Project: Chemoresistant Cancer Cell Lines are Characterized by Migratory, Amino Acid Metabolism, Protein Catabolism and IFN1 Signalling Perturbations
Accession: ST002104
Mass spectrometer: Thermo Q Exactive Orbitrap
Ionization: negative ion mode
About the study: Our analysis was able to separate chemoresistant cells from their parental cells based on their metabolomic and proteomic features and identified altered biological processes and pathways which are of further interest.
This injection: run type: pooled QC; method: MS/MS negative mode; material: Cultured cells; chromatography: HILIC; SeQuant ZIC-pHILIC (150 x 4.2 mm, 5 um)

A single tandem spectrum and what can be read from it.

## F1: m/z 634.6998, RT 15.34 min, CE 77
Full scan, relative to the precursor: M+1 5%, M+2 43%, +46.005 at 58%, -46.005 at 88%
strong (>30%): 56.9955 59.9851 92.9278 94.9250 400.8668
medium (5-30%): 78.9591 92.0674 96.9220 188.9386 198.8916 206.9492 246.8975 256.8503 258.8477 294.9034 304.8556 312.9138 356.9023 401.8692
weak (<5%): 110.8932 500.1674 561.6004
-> Reads as inorganic or metal-containing ion.
